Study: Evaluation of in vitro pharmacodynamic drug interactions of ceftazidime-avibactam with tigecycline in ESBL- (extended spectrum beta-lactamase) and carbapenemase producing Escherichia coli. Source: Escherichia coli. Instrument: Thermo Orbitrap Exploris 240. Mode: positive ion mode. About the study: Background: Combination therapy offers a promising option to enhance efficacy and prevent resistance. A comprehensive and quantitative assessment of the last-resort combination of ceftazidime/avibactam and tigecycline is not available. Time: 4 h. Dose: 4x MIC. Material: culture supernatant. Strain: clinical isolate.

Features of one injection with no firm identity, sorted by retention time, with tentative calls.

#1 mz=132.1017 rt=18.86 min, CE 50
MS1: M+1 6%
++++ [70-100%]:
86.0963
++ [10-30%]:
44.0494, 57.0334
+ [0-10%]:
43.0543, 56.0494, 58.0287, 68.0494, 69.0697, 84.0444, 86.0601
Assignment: [M+H]+ of C6H13NO2; probably Leucine, CC(C)CC(N)C(=O)O or a near isomer. Class: Carboxylic acids and derivatives. Confidence 0.84.
Assigned peaks: m/z 43.0543 C3H7+ (loss of C3H7NO2) | m/z 44.0494 C2H6N+ (loss of C4H8O2) | m/z 56.0494 C3H6N+ (loss of C3H8O2) | m/z 57.0334 C3H5O+ (loss of C3H9NO) | m/z 58.0287 C2H4NO+ (loss of C4H10O) | m/z 68.0494 C4H6N+ (loss of C2H8O2) | m/z 69.0697 C5H9+ (loss of CH5NO2) | m/z 84.0444 C4H6NO+ (loss of C2H8O) | m/z 86.0601 C4H8NO+ (loss of C2H6O) | m/z 86.0963 C5H12N+ (loss of CH2O2)
Candidates for C6H13NO2 [M+H]+, with the chance of each: Leucine, CC(C)CC(N)C(=O)O, p=84% | other, p=16%

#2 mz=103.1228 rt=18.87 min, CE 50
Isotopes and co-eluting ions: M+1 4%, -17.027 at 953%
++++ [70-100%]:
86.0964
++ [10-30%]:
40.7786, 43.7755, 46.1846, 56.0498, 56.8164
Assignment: Likely formula C5H14N2 ([M+H]+, ion C5H15N2+). Class: Organonitrogen compounds. Confidence 0.85.
Assigned peaks: m/z 56.0498 C3H6N+ (loss of C2H9N) | m/z 86.0964 C5H12N+ (loss of NH3)
Candidates for C5H14N2 [M+H]+, with the chance of each: Dimethylaminopropylamine, CN(C)CCCN, p=23% | Cadaverine, NCCCCCN, p=10% | other, p=67%

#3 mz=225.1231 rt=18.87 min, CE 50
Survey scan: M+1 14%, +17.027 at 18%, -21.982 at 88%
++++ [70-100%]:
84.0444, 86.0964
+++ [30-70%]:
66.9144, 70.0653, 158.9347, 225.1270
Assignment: Likely formula C11H16N2O3 ([M+H]+, ion C11H17N2O3+). Class: Carboxylic acids and derivatives. Confidence 0.71.
Assigned peaks: m/z 70.0653 C4H8N+ | m/z 84.0444 C4H6NO+ | m/z 86.0964 C5H12N+
Candidates for C11H18N2O4 [M+H-H2O]+, with the chance of each: Pyroglutamylleucine, CC(C)CC(NC(=O)C1CCC(=O)N1)C(=O)O, p=16% | other, p=84%

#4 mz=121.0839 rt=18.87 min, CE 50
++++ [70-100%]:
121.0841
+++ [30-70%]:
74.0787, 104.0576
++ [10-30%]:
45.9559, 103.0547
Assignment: Composition C8H10N+; not identified further. The selected precursor is its M+1 isotope peak. The spectrum may be mixed.

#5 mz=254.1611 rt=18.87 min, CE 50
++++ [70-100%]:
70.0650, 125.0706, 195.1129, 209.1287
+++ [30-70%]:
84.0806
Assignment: Best ion formula, uncertain: C11H20N5O2+. This spectrum alone may not be enough to confirm it. Confidence 0.63. The spectrum may be mixed.
Assigned peaks: m/z 70.0650 C4H8N+ | m/z 84.0806 C5H10N+ | m/z 125.0706 C6H9N2O+ | m/z 195.1129 C10H15N2O2+ (loss of CH5N3)
Candidates for C11H19N5O2 [M+H]+, with the chance of each: Verpacamide A, NC(N)=NCCCC1NC(=O)C2CCCN2C1=O, p=35% | other, p=65%

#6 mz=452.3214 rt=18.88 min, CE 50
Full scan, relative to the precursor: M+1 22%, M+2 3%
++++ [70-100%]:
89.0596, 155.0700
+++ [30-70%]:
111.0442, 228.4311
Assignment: Tentatively Bis[2-(2-butoxyethoxy)ethyl] hexandioate, CCCCOCCOCCOC(=O)CCCCC(=O)OCCOCCOCCCC or a related isomer (C22H42O8, [M+NH4]+). Confidence 0.64.
Assigned peaks: m/z 89.0596 C4H9O2+ | m/z 111.0442 C6H7O2+ | m/z 155.0700 C8H11O3+
Candidates for C22H42O8 [M+NH4]+, with the chance of each: CCCCCCCCCCCC(=O)OCC(O)C1OCC(OCCO)C1OCCO, p=30% | Bis[2-(2-butoxyethoxy)ethyl] hexandioate, CCCCOCCOCCOC(=O)CCCCC(=O)OCCOCCOCCCC, p=18% | other, p=52%

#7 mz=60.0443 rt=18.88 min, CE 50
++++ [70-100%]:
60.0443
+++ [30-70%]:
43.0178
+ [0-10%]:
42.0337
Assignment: Composition C2H6NO+; not identified further. Confidence 0.99.
Assigned peaks: m/z 42.0337 C2H4N+ (loss of H2O) | m/z 43.0178 C2H3O+ (loss of NH3) | m/z 60.0443 precursor

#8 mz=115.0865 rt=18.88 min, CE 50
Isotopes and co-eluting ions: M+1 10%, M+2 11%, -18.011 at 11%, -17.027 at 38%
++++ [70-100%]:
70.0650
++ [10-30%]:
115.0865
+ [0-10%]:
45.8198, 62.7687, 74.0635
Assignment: Likely formula C5H10N2O ([M+H]+, ion C5H11N2O+). Class: Carboxylic acids and derivatives. A better scan would help confirm this. Confidence 0.78.
Assigned peaks: m/z 70.0650 C4H8N+ (loss of CH3NO) | m/z 115.0865 precursor
Candidates for C5H10N2O [M+H]+, with the chance of each: prolinamide, NC(=O)C1CCCN1, p=29% | 3-aminopiperidin-2-one, NC1CCCNC1=O, p=3% | other, p=68%
